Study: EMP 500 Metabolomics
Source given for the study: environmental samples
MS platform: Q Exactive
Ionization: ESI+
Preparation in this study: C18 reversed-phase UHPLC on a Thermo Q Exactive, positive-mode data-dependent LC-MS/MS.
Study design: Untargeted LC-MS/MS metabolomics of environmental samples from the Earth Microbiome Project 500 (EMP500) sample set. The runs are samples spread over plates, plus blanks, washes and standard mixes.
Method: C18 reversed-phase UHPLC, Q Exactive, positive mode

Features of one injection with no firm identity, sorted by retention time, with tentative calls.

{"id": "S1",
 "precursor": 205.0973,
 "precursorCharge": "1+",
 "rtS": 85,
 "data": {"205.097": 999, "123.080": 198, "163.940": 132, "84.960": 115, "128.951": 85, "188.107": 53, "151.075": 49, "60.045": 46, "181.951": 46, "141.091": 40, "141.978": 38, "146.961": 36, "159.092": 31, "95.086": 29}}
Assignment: Ion C11H13N2O2+, likely [M+H]+ of C11H12N2O2; structure open.

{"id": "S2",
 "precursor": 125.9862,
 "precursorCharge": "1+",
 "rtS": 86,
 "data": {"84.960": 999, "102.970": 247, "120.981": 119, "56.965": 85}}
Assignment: Reads as calcium adduct ion (CaC3H4NO2+).

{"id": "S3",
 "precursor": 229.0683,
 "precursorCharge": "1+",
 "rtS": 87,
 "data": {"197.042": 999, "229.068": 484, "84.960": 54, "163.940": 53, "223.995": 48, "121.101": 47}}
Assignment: Best ion formula, uncertain: C8H14NaO6+. This spectrum alone may not be enough to confirm it.
Assigned peaks: 197.042 = C7H10NaO5+ (CH4O lost); 229.068 = C8H14NaO6+ (precursor)

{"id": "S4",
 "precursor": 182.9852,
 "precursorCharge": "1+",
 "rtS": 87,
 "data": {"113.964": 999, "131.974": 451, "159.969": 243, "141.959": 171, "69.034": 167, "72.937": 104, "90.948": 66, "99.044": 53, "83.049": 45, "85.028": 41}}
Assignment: Reads as inorganic or metal-containing ion.

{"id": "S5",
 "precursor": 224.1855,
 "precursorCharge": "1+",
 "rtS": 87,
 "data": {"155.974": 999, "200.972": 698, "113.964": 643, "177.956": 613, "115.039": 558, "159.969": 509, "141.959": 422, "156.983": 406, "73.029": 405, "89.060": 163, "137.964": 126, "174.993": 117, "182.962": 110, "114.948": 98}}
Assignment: Best ion formula, uncertain: C10H26NO4+. This spectrum alone may not be enough to confirm it. Much of the strong signal is not assigned to this ion.

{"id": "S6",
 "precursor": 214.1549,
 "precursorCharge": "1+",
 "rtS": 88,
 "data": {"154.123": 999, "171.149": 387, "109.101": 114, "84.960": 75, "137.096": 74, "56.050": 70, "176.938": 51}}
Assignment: Best ion formula, uncertain: C10H20N3O2+.
Assigned peaks: 56.050 = C3H6N+; 109.101 = C8H13+; 137.096 = C9H13O+ (CH7N3O lost); 154.123 = C9H16NO+ (CH4N2O lost); 171.149 = C9H19N2O+ (HNCO lost)
Possible structures for C10H19N3O2 [M+H]+ (probability): 2-[1-(aminomethyl)cyclohexyl]-N-carbamoylacetamide, NCC1(CC(=O)NC(N)=O)CCCCC1, p=12%; 6-[(4S,5R)-5-methyl-2-oxoimidazolidin-4-yl]hexanamide, CC1NC(=O)NC1CCCCCC(N)=O, p=7%; none of these, p=81%

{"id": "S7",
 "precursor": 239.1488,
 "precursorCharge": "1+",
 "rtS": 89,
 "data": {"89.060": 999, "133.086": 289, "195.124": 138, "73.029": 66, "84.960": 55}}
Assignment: Likely pentaethylene glycol, OCCOCCOCCOCCOCCO (C10H22O6, [M+H]+).
Assigned peaks: 73.029 = C3H5O2+; 89.060 = C4H9O2+; 133.086 = C6H13O3+; 195.124 = C8H19O5+ (C2H4O lost)
Possible structures for C10H22O6 [M+H]+ (probability): pentaethylene glycol, OCCOCCOCCOCCOCCO, p=85%; none of these, p=15%

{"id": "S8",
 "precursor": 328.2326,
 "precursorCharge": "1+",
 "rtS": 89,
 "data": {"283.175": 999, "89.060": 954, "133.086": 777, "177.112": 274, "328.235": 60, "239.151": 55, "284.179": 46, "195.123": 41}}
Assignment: [M+NH4]+ of C14H30O7; best candidate, uncertain: CCOCCOCCOCCOCCOCCOCCO. Class: Organooxygen compounds.
Assigned peaks: 89.060 = C4H9O2+; 133.086 = C6H13O3+; 177.112 = C8H17O4+; 195.123 = C8H19O5+; 283.175 = C12H27O7+ (C2H7N lost); 328.235 = C14H34NO7+ (precursor)
Possible structures for C14H30O7 [M+NH4]+ (probability): CCOCCOCCOCCOCCOCCOCCO, p=63%; none of these, p=37%

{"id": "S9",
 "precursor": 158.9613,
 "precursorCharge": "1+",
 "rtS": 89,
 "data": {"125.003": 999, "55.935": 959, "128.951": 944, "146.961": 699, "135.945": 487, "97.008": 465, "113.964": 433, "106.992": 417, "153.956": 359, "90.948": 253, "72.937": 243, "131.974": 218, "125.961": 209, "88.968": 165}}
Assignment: Reads as inorganic or metal-containing ion.

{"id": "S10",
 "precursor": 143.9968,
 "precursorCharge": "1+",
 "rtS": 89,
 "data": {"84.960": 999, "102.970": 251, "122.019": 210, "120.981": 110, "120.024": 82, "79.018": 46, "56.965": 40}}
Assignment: Reads as inorganic or metal-containing ion.

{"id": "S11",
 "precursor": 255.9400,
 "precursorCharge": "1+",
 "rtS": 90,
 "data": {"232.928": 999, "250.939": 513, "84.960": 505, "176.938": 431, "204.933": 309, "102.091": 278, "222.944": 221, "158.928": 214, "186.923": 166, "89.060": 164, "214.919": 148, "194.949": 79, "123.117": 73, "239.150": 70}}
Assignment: Reads as inorganic or metal-containing ion.

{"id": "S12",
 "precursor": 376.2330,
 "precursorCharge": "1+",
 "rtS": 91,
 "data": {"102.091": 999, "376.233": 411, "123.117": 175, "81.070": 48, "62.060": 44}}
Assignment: Best ion formula, uncertain: C18H34NO7+.
Assigned peaks: 62.060 = C2H8NO+; 81.070 = C6H9+; 102.091 = C5H12NO+; 123.117 = C9H15+; 376.233 = C18H34NO7+ (precursor)

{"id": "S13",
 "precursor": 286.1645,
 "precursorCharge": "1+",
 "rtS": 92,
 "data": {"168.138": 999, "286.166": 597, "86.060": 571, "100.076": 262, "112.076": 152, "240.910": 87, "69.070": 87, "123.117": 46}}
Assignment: Best ion formula, uncertain: C14H24NO5+. This scan alone may not settle the call.
Assigned peaks: 69.070 = C5H9+; 86.060 = C4H8NO+; 100.076 = C5H10NO+; 112.076 = C6H10NO+; 123.117 = C9H15+; 168.138 = C10H18NO+; 286.166 = C14H24NO5+ (precursor)

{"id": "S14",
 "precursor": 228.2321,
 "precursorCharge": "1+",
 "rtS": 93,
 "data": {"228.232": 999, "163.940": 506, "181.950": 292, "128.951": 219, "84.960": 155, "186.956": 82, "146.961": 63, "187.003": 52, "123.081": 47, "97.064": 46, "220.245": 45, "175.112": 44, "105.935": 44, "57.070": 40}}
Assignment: Reads as inorganic or metal-containing ion.

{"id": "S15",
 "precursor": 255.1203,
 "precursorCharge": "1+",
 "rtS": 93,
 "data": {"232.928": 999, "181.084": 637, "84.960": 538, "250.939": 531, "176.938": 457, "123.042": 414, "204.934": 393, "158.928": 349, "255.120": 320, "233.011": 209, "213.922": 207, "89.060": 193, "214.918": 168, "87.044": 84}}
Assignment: Reads as inorganic or metal-containing ion.

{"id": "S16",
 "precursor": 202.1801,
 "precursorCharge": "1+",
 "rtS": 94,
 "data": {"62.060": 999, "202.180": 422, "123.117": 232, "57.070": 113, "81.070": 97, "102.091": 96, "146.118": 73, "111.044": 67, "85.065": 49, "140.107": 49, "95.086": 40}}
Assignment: Likely 4-Hydroxy-1-(2-hydroxyethyl)-2,2,6,6-tetramethylpiperidine, CC1(C)CC(O)CC(C)(C)N1CCO (C11H23NO2, [M+H]+).
Assigned peaks: 57.070 = C4H9+; 62.060 = C2H8NO+; 81.070 = C6H9+; 85.065 = C5H9O+; 95.086 = C7H11+; 102.091 = C5H12NO+; 123.117 = C9H15+ (C2H9NO2 lost); 140.107 = C8H14NO+ (C3H10O lost); 146.118 = C7H16NO2+ (C4H8 lost); 202.180 = C11H24NO2+ (precursor)
Possible structures for C11H23NO2 [M+H]+ (probability): 4-Hydroxy-1-(2-hydroxyethyl)-2,2,6,6-tetramethylpiperidine, CC1(C)CC(O)CC(C)(C)N1CCO, p=85%; none of these, p=15%

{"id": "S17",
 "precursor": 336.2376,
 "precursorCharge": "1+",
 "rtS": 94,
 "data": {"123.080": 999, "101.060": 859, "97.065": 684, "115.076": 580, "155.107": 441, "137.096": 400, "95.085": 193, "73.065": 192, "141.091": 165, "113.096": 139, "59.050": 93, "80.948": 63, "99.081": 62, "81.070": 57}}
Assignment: Ion C16H34NO6+, likely [M+NH4]+ of C16H30O6; structure open.
Assigned peaks: 59.050 = C3H7O+; 73.065 = C4H9O+; 81.070 = C6H9+; 95.085 = C7H11+; 97.065 = C6H9O+; 99.081 = C6H11O+; 101.060 = C5H9O2+; 113.096 = C7H13O+; 115.076 = C6H11O2+; 123.080 = C8H11O+; 137.096 = C9H13O+; 141.091 = C8H13O2+; 155.107 = C9H15O2+

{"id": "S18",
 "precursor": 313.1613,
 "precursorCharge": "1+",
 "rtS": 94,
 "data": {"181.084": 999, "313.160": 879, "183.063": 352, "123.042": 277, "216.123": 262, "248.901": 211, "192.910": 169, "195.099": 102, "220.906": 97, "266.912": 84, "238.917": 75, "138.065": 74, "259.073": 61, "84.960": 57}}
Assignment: Ion C14H26NaO6+, likely [M+Na]+ of C14H26O6; structure open.
Assigned peaks: 123.042 = C5H8NaO2+; 181.084 = C8H14NaO3+; 183.063 = C7H12NaO4+; 195.099 = C9H16NaO3+; 313.160 = C14H26NaO6+ (precursor)

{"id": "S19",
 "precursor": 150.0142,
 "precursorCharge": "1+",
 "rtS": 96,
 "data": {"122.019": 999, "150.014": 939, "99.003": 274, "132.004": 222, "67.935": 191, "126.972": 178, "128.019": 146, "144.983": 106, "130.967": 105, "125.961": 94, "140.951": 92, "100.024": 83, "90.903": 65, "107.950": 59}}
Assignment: Neutral losses: H2O to 132.004, CO to 122.019. No confident formula. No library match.

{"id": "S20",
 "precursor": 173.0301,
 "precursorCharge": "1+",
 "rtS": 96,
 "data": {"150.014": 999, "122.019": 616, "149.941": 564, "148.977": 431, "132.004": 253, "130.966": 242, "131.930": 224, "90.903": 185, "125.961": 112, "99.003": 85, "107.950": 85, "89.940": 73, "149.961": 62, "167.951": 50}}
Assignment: Reads as inorganic or metal-containing ion.

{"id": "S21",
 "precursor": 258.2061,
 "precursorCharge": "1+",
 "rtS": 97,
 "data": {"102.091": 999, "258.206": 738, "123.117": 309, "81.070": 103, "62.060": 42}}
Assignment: Ion C14H28NO3+, likely [M+H]+ of C14H27NO3; structure open.
Assigned peaks: 62.060 = C2H8NO+; 81.070 = C6H9+; 102.091 = C5H12NO+; 123.117 = C9H15+; 258.206 = C14H28NO3+ (precursor)
Possible structures for C14H27NO3 [M+H]+ (probability): CCC(=O)OC1CC(C)(C)N(CCO)C(C)(C)C1 (in silico), p=6%; CCOC(=O)C1CC(C)(C)N(CCO)C(C)(C)C1, p=6%; none of these, p=88%

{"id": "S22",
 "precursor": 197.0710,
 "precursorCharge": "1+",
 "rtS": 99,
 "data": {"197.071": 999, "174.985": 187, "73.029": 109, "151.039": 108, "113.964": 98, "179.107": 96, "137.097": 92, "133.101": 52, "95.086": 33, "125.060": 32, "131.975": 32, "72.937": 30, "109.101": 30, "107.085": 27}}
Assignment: By mass alone: 133.101 C10H13+, 109.101 C8H13+, 107.085 C8H11+, 95.086 C7H11+. No confident formula. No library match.

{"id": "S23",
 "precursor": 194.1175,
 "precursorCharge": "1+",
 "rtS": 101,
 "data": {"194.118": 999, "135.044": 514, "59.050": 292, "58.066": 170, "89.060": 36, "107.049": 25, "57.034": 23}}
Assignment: Ion C11H16NO2+, likely [M]+ of C11H16NO2; structure open.
Assigned peaks: 57.034 = C3H5O+; 58.066 = C3H8N+; 59.050 = C3H7O+; 107.049 = C7H7O+ (C4H9NO lost); 135.044 = C8H7O2+ (C3H9N lost); 194.118 = C11H16NO2+ (precursor)
Possible structures for C11H16NO2 [M]+ (probability): (4-carboxyphenyl)methyl-trimethylazanium, C[N+](C)(C)Cc1ccc(C(=O)O)cc1, p=57%; (3-carboxyphenyl)methyl-trimethylazanium, C[N+](C)(C)Cc1cccc(C(=O)O)c1, p=6%; none of these, p=37%

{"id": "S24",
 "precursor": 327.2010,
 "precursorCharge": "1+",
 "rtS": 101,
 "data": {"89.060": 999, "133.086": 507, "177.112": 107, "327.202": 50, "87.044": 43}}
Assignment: Likely heptaethylene glycol, OCCOCCOCCOCCOCCOCCOCCO (C14H30O8, [M+H]+). Class: Organooxygen compounds.
Assigned peaks: 87.044 = C4H7O2+; 89.060 = C4H9O2+; 133.086 = C6H13O3+; 177.112 = C8H17O4+; 327.202 = C14H31O8+ (precursor)
Possible structures for C14H30O8 [M+H]+ (probability): heptaethylene glycol, OCCOCCOCCOCCOCCOCCOCCO, p=73%; none of these, p=27%

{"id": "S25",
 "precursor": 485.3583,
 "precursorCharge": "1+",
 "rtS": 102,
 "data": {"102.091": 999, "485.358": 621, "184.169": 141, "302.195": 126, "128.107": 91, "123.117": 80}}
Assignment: Likely CC1(C)CC(OC(=O)CCC(=O)OC2CC(C)(C)N(CCO)C(C)(C)C2)CC(C)(C)N1CCO (C26H48N2O6, [M+H]+). Class: Piperidines.
Assigned peaks: 102.091 = C5H12NO+; 123.117 = C9H15+; 128.107 = C7H14NO+; 184.169 = C11H22NO+; 302.195 = C15H28NO5+; 485.358 = C26H49N2O6+ (precursor)
Possible structures for C26H48N2O6 [M+H]+ (probability): CC1(C)CC(OC(=O)CCC(=O)OC2CC(C)(C)N(CCO)C(C)(C)C2)CC(C)(C)N1CCO, p=72%; CCON1C(C)(C)CC(OC(=O)CCC(=O)OC2CC(C)(C)N(OCC)C(C)(C)C2)CC1(C)C, p=4%; none of these, p=24%

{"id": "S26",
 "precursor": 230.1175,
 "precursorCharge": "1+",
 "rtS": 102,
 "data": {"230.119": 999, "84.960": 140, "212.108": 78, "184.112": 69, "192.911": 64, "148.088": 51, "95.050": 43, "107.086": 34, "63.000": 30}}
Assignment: Composition C14H16NO2+; not identified further.
Assigned peaks: 95.050 = C6H7O+; 107.086 = C8H11+; 148.088 = C10H12O+•; 184.112 = C13H14N+ (CH2O2 lost); 212.108 = C14H14NO+ (H2O lost); 230.119 = C14H16NO2+ (precursor)
Possible structures for C14H15NO2 [M+H]+ (probability): 1-[2-(hydroxymethyl)phenyl]-2,6-dimethylpyridin-4-one, Cc1cc(=O)cc(C)n1-c1ccccc1CO, p=7%; 1-(2-ethylphenyl)-5-(hydroxymethyl)pyrrole-2-carbaldehyde, CCc1ccccc1-n1c(C=O)ccc1CO, p=3%; none of these, p=90%

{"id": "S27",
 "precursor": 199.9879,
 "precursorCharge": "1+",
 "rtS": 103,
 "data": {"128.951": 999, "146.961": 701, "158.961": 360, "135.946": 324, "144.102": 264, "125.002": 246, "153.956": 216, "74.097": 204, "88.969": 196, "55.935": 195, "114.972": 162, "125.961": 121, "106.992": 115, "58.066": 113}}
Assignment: Reads as inorganic or metal-containing ion.

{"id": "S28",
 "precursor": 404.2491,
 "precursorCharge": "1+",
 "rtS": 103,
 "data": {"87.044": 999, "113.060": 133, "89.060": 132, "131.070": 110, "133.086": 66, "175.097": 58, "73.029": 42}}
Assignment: Best ion formula, uncertain: C16H38NO10+. Another ion of the same compound would help confirm this.
Assigned peaks: 73.029 = C3H5O2+; 87.044 = C4H7O2+; 89.060 = C4H9O2+; 113.060 = C6H9O2+; 131.070 = C6H11O3+; 133.086 = C6H13O3+; 175.097 = C8H15O4+

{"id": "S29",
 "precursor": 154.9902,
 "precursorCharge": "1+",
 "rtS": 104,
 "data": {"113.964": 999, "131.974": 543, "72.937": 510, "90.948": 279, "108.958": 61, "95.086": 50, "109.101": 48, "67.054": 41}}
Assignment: Reads as inorganic or metal-containing ion.
